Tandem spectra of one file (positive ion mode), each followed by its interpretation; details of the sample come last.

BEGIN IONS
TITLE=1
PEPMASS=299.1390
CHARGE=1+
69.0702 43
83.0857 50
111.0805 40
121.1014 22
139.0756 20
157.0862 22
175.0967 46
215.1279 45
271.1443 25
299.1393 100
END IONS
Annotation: Ion C17H19N2O3+, likely [M+H]+ of C17H18N2O3; structure open. A better scan would help confirm this. Estimated probability 0.76. It comes off at 230 s.
Annotated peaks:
  69.0702: C5H9+
  83.0857: C6H11+
  111.0805: C7H11O+ (loss of C10H8N2O2)
  121.1014: C9H13+ (loss of C8H6N2O3)
  139.0756: C8H11O2+ (loss of C9H8N2O)
  157.0862: C8H13O3+ (loss of C9H6N2)
  271.1443: C16H19N2O2+ (loss of CO)
  299.1393: C17H19N2O3+ precursor

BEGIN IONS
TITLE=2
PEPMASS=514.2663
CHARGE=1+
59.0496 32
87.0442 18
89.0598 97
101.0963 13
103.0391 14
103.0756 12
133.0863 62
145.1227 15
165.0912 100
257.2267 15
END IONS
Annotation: Ion C25H40NO10+, likely [M+NH4]+ of C25H36O10; structure open. A better scan would help confirm this. Estimated probability 0.86. It comes off at 231 s.
Candidates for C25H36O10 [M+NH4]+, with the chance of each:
  alpha-CMBHC glucuronide, Cc1c(C)c2c(c(C)c1OC1OC(C(=O)O)C(O)C(O)C1O)CCC(C)(CCCC(C)C(=O)O)O2, p=0.13
  none of these, p=0.87
Annotated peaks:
  59.0496: C3H7O+
  87.0442: C4H7O2+
  89.0598: C4H9O2+
  101.0963: C6H13O+
  103.0391: C4H7O3+
  103.0756: C5H11O2+
  133.0863: C6H13O3+
  145.1227: C8H17O2+
  165.0912: C10H13O2+
  257.2267: C19H29+

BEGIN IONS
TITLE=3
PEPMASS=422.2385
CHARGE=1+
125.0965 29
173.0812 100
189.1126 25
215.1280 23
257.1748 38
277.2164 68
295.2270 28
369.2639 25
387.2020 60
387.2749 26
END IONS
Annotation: Best ion formula, uncertain: C19H36NO9+. Estimated probability 0.53. It comes off at 232 s.
Annotated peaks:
  125.0965: C8H13O+
  173.0812: C8H13O4+
  189.1126: C9H17O4+
  215.1280: C11H19O4+
  257.1748: C14H25O4+ (loss of C5H11NO5)
  277.2164: C18H29O2+ (loss of CH7NO7)
  295.2270: C18H31O3+ (loss of CH5NO6)
  387.2020: C19H31O8+ (loss of H2O + NH3)

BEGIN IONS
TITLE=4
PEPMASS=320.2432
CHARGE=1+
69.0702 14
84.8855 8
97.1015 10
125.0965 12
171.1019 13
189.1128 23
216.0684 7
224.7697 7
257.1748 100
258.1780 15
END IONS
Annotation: Ion C16H34NO5+, likely [M+NH4]+ of C16H30O5; structure open. Estimated probability 0.89. It comes off at 232 s.
Annotated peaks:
  69.0702: C5H9+
  97.1015: C7H13+
  125.0965: C8H13O+ (loss of C8H21NO4)
  171.1019: C9H15O3+ (loss of C7H19NO2)
  189.1128: C9H17O4+ (loss of C7H17NO)
  257.1748: C14H25O4+ (loss of C2H9NO)

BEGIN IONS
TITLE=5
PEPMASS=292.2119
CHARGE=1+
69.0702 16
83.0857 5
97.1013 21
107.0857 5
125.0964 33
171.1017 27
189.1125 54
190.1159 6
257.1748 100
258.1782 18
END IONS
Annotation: [M+NH4]+ of C14H26O5; best candidate, uncertain: neopentyl glycol azelate, CC(C)(CO)COC(=O)CCCCCCCC(=O)O. Estimated probability 0.54. It comes off at 232 s.
Candidates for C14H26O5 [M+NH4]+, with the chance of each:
  neopentyl glycol azelate, CC(C)(CO)COC(=O)CCCCCCCC(=O)O, p=0.54
  9-(5-hydroxypentoxy)-9-oxononanoic acid, O=C(O)CCCCCCCC(=O)OCCCCCO, p=0.04
  none of these, p=0.42
Annotated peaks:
  69.0702: C5H9+
  83.0857: C6H11+
  97.1013: C7H13+ (loss of C7H17NO5)
  107.0857: C8H11+ (loss of C6H19NO5)
  125.0964: C8H13O+ (loss of C6H17NO4)
  189.1125: C9H17O4+ (loss of C5H13NO)
  257.1748: C14H25O4+ (loss of H2O + NH3)

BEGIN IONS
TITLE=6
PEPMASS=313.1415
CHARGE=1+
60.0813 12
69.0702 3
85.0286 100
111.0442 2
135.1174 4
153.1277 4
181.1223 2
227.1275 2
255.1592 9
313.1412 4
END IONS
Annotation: Ion C14H26KO5+, likely [M+K]+ of C14H26O5; structure open. This ion alone may not settle the call. Estimated probability 0.89. It comes off at 233 s.
Annotated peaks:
  85.0286: C4H5O2+
  255.1592: C14H23O4+ (loss of H3KO)
  313.1412: C14H26KO5+ precursor

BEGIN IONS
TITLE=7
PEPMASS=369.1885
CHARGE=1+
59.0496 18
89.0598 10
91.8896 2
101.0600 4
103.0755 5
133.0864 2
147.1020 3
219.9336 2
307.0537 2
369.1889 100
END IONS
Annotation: Best ion formula, uncertain: C17H30NaO7+. This ion alone may not settle the call. Estimated probability 0.65. It comes off at 234 s.
Annotated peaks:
  59.0496: C3H7O+
  89.0598: C4H9O2+
  101.0600: C5H9O2+
  103.0755: C5H11O2+
  133.0864: C6H13O3+
  147.1020: C7H15O3+
  369.1889: C17H30NaO7+ precursor

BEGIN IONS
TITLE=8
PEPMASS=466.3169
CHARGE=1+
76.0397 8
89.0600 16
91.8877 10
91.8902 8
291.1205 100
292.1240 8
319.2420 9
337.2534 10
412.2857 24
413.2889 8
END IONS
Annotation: Best ion formula, uncertain: C26H44NO6+. Some main peaks are unassigned, so the spectrum may be mixed. It comes off at 234 s.

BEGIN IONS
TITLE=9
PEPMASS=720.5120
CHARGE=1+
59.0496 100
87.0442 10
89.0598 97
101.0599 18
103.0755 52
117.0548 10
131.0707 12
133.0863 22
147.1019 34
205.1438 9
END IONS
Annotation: Small ions: 147.1019 C7H15O3+, 133.0863 C6H13O3+, 131.0707 C6H11O3+, 117.0548 C5H9O3+, 103.0755 C5H11O2+, 101.0599 C5H9O2+, 89.0598 C4H9O2+, 87.0442 C4H7O2+, 59.0496 C3H7O+. Possible markers: 133.0863 (polyethylene glycol unit), 89.0598 (polyethylene glycol unit). Formula: undetermined. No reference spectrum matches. It comes off at 235 s.

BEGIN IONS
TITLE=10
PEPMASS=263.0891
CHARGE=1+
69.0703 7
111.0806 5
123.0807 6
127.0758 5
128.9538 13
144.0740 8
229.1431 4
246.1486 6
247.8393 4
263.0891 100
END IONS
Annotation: Best ion formula, uncertain: C12H16NaO5+. A better scan would help confirm this. It comes off at 236 s.

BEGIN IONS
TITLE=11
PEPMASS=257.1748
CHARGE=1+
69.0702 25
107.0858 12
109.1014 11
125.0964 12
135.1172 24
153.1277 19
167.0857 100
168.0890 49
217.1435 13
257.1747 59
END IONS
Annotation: Best ion formula, uncertain: C14H25O4+. It comes off at 238 s.

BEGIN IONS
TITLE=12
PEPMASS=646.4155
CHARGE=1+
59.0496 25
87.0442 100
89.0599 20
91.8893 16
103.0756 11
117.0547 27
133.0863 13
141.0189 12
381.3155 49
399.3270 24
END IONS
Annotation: Ion C33H60NO11+, likely [M+NH4]+ of C33H56O11; structure open. A better scan would help confirm this. Estimated probability 0.90. It comes off at 239 s.
Annotated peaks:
  59.0496: C3H7O+
  87.0442: C4H7O2+
  89.0599: C4H9O2+
  103.0756: C5H11O2+
  117.0547: C5H9O3+
  133.0863: C6H13O3+
  141.0189: C6H5O4+

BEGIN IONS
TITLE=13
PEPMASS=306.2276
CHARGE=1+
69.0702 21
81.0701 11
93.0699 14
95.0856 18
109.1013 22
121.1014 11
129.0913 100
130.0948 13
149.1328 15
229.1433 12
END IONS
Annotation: Ion C15H32NO5+, likely [M+NH4]+ of C15H28O5; structure open. A better scan would help confirm this. Estimated probability 0.92. It comes off at 240 s.
Candidates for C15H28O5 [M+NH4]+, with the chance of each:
  neopentyl glycol sebacate, CC(C)(CO)COC(=O)CCCCCCCCC(=O)O, p=0.39
  none of these, p=0.61
Annotated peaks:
  69.0702: C5H9+
  81.0701: C6H9+
  93.0699: C7H9+
  95.0856: C7H11+
  109.1013: C8H13+ (loss of C7H19NO5)
  121.1014: C9H13+ (loss of C6H19NO5)
  129.0913: C7H13O2+ (loss of C8H19NO3)
  149.1328: C11H17+ (loss of C4H15NO5)
  229.1433: C12H21O4+ (loss of C3H11NO)

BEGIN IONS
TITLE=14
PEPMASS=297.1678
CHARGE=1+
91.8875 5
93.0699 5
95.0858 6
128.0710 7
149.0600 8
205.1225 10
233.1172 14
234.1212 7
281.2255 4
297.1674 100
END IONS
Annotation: Small ions: 95.0858 C7H11+, 93.0699 C7H9+. Formula: undetermined. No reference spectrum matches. It comes off at 242 s.

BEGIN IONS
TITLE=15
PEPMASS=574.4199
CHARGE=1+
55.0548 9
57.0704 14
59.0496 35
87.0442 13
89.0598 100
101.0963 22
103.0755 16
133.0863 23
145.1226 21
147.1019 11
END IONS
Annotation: Small ions: 147.1019 C7H15O3+, 145.1226 C8H17O2+, 133.0863 C6H13O3+, 103.0755 C5H11O2+, 101.0963 C6H13O+, 89.0598 C4H9O2+, 87.0442 C4H7O2+, 59.0496 C3H7O+, 57.0704 C4H9+, 55.0548 C4H7+. Possible markers: 133.0863 (polyethylene glycol unit), 89.0598 (polyethylene glycol unit). Formula: undetermined. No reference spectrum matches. It comes off at 243 s.

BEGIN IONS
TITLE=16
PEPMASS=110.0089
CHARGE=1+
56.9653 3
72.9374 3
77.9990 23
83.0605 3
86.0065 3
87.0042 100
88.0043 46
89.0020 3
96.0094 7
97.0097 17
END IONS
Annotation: Probably not a sample metabolite as such: magnesium adduct ion, MgC3H4NO2+. Estimated probability 0.94. It comes off at 244 s.

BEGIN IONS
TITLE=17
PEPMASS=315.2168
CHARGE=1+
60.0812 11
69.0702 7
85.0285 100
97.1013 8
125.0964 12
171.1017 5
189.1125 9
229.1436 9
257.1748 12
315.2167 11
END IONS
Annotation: Best ion formula, uncertain: C17H31O5+. Estimated probability 0.54. It comes off at 245 s.
Annotated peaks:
  69.0702: C5H9+
  85.0285: C4H5O2+
  97.1013: C7H13+
  125.0964: C8H13O+ (loss of C9H18O4)
  171.1017: C9H15O3+ (loss of C8H16O2)
  189.1125: C9H17O4+ (loss of C8H14O)
  229.1436: C12H21O4+ (loss of C5H10O)
  257.1748: C14H25O4+ (loss of C3H6O)
  315.2167: C17H31O5+ precursor

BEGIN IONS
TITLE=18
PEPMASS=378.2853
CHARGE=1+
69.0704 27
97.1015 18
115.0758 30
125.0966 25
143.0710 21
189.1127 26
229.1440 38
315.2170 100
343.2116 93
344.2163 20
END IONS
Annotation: Ion C19H40NO6+, likely [M+NH4]+ of C19H36O6; structure open. Estimated probability 0.73. It comes off at 246 s.
Candidates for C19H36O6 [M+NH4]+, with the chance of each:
  bis(5-hydroxypentyl) nonanedioate, O=C(CCCCCCCC(=O)OCCCCCO)OCCCCCO, p=0.10
  none of these, p=0.90
Annotated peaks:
  69.0704: C5H9+
  97.1015: C7H13+
  115.0758: C6H11O2+
  125.0966: C8H13O+
  143.0710: C7H11O3+
  189.1127: C9H17O4+ (loss of C10H23NO2)
  315.2170: C17H31O5+ (loss of C2H9NO)

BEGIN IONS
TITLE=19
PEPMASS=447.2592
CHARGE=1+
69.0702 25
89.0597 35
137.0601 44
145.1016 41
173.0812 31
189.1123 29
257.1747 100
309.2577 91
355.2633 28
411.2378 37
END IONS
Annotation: Best ion formula, uncertain: C22H39O9+. Estimated probability 0.70. It comes off at 247 s.
Annotated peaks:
  69.0702: C5H9+
  89.0597: C4H9O2+
  137.0601: C8H9O2+
  145.1016: C11H13+
  173.0812: C8H13O4+
  189.1123: C9H17O4+
  257.1747: C14H25O4+ (loss of C8H14O5)
  411.2378: C22H35O7+ (loss of 2 H2O)

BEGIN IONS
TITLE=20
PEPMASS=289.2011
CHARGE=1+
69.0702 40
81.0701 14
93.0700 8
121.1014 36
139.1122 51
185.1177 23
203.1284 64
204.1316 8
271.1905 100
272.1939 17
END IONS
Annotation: [M+H]+ of C15H28O5; best candidate, uncertain: neopentyl glycol sebacate, CC(C)(CO)COC(=O)CCCCCCCCC(=O)O. Estimated probability 0.51. It comes off at 249 s.
Candidates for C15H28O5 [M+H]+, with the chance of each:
  neopentyl glycol sebacate, CC(C)(CO)COC(=O)CCCCCCCCC(=O)O, p=0.51
  10-(5-hydroxypentoxy)-10-oxodecanoic acid, O=C(O)CCCCCCCCC(=O)OCCCCCO, p=0.04
  10-(4-hydroxypentoxy)-10-oxodecanoic acid, CC(O)CCCOC(=O)CCCCCCCCC(=O)O, p=0.04
  none of these, p=0.41
Annotated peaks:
  69.0702: C5H9+
  81.0701: C6H9+
  93.0700: C7H9+ (loss of C8H20O5)
  121.1014: C9H13+ (loss of C6H16O5)
  139.1122: C9H15O+ (loss of C6H14O4)
  185.1177: C10H17O3+ (loss of C5H12O2)
  203.1284: C10H19O4+ (loss of C5H10O)
  271.1905: C15H27O4+ (loss of H2O)

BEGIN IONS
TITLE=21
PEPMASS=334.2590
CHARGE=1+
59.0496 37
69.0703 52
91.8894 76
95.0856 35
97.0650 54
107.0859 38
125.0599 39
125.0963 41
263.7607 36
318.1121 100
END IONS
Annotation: Best ion formula, uncertain: C17H36NO5+. A better scan would help confirm this. It comes off at 250 s.

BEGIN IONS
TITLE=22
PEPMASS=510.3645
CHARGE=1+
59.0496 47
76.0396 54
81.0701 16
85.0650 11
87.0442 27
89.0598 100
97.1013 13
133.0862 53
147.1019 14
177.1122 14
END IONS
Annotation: Best ion formula, uncertain: C25H52NO9+. Estimated probability 0.55. It comes off at 251 s.
Annotated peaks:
  59.0496: C3H7O+
  76.0396: C2H6NO2+
  81.0701: C6H9+
  85.0650: C5H9O+
  87.0442: C4H7O2+
  89.0598: C4H9O2+
  97.1013: C7H13+
  133.0862: C6H13O3+
  147.1019: C7H15O3+
  177.1122: C8H17O4+

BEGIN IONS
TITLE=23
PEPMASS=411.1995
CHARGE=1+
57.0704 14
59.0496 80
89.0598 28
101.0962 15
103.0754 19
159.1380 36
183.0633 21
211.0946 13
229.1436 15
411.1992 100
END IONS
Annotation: Ion C19H32NaO8+, likely [M+Na]+ of C19H32O8; structure open. This ion alone may not settle the call. Estimated probability 0.80. It comes off at 251 s.
Annotated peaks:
  57.0704: C4H9+
  59.0496: C3H7O+
  89.0598: C4H9O2+
  101.0962: C6H13O+
  103.0754: C5H11O2+
  159.1380: C9H19O2+
  183.0633: C7H12NaO4+
  211.0946: C9H16NaO4+
  229.1436: C12H21O4+ (loss of C7H11NaO4)
  411.1992: C19H32NaO8+ precursor

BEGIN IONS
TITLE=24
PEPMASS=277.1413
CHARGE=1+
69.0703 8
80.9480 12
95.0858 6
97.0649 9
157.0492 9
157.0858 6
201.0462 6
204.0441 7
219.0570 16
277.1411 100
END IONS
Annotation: Composition C14H22NaO4+; not identified further. This ion alone may not settle the call. It comes off at 253 s.

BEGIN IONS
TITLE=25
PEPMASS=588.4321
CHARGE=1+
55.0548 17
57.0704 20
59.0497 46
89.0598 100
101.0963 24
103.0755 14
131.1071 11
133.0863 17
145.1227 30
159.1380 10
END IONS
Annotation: Ion C28H62NO11+, likely [M+NH4]+ of C28H58O11; structure open. Estimated probability 0.81. It comes off at 256 s.
Candidates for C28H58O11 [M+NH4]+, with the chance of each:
  CCCCOCCOCCOCCOCCOCCOCCOCCOCCOCCOCCOCCCC, p=0.22
  none of these, p=0.78
Annotated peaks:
  55.0548: C4H7+
  57.0704: C4H9+
  59.0497: C3H7O+
  89.0598: C4H9O2+
  101.0963: C6H13O+
  103.0755: C5H11O2+
  131.1071: C7H15O2+
  133.0863: C6H13O3+
  145.1227: C8H17O2+
  159.1380: C9H19O2+

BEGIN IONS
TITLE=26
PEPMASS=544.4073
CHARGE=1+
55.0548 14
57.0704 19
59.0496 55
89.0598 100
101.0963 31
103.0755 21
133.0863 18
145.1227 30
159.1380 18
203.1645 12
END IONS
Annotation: Small ions: 159.1380 C9H19O2+, 145.1227 C8H17O2+, 133.0863 C6H13O3+, 103.0755 C5H11O2+, 101.0963 C6H13O+, 89.0598 C4H9O2+, 59.0496 C3H7O+, 57.0704 C4H9+, 55.0548 C4H7+. Possible markers: 133.0863 (polyethylene glycol unit), 89.0598 (polyethylene glycol unit). Formula: undetermined. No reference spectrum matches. It comes off at 256 s.

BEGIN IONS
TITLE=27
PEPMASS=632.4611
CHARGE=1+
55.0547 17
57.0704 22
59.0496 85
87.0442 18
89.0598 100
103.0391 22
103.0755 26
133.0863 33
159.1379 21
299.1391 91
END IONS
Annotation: Best ion formula, uncertain: C30H66NO12+. A better scan would help confirm this. Estimated probability 0.71. It comes off at 257 s.
Candidates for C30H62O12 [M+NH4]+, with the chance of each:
  CCCCOCCOCCOCCOCCOCCOCCOCCOCCOCCOCCOCCOCCCC, p=0.30
  none of these, p=0.70
Annotated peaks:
  55.0547: C4H7+
  57.0704: C4H9+
  59.0496: C3H7O+
  87.0442: C4H7O2+
  89.0598: C4H9O2+
  103.0391: C4H7O3+
  103.0755: C5H11O2+
  133.0863: C6H13O3+
  159.1379: C9H19O2+

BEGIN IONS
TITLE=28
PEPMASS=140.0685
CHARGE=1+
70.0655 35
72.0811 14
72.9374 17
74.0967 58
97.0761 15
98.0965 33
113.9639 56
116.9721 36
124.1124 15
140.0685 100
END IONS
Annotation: Best ion formula, uncertain: C5H11NNaO2+. The call may need more than this one scan. It comes off at 259 s.

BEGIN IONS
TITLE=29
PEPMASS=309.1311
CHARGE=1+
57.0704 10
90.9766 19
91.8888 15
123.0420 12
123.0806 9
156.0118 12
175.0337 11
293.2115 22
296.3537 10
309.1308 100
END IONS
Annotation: Best ion formula, uncertain: C14H22NaO6+. This ion alone may not settle the call. It comes off at 259 s.

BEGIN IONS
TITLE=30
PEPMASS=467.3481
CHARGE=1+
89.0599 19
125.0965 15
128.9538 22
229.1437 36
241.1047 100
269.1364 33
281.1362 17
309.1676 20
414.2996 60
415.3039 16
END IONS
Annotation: Best ion formula, uncertain: C26H47N2O5+. It comes off at 261 s.

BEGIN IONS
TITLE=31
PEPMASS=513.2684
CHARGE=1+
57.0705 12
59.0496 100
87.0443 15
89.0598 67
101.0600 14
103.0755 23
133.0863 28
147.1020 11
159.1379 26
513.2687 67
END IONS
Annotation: Best ion formula, uncertain: C25H38N4NaO6+. The call may need more than this one scan. Estimated probability 0.59. It comes off at 266 s.
Annotated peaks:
  57.0705: C4H9+
  59.0496: C3H7O+
  87.0443: C4H7O2+
  101.0600: C5H9O2+
  103.0755: C5H11O2+
  147.1020: C7H15O3+
  159.1379: C9H19O2+
  513.2687: C25H38N4NaO6+ precursor

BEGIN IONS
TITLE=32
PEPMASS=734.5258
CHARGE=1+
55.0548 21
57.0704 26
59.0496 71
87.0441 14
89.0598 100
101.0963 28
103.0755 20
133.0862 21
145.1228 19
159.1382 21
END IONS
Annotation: Ion C35H76NO14+, likely [M+NH4]+ of C35H72O14; structure open. Estimated probability 0.90. It comes off at 268 s.
Annotated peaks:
  55.0548: C4H7+
  57.0704: C4H9+
  59.0496: C3H7O+
  87.0441: C4H7O2+
  89.0598: C4H9O2+
  101.0963: C6H13O+
  103.0755: C5H11O2+
  133.0862: C6H13O3+
  145.1228: C8H17O2+
  159.1382: C9H19O2+

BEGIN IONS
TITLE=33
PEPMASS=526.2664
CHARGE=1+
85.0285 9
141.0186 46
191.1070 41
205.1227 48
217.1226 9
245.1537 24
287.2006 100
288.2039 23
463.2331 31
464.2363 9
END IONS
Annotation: Ion C26H40NO10+, likely [M+NH4]+ of C26H36O10; structure open. Estimated probability 0.88. It comes off at 268 s.
Annotated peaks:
  85.0285: C4H5O2+
  141.0186: C6H5O4+
  191.1070: C12H15O2+
  205.1227: C13H17O2+
  217.1226: C14H17O2+
  245.1537: C16H21O2+
  287.2006: C19H27O2+
  463.2331: C25H35O8+ (loss of CH5NO2)

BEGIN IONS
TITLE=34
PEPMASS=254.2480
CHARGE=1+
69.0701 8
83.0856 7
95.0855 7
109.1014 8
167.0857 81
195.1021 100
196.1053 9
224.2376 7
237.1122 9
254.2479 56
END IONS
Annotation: Best ion formula, uncertain: C16H32NO+. Some main peaks are unassigned, so the spectrum may be mixed. It comes off at 270 s.

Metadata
Organism: Homo sapiens
MS platform: Q Exactive
Study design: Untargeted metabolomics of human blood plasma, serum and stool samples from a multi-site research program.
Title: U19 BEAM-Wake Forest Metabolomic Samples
Tags: Serum, Plasma, Fecal
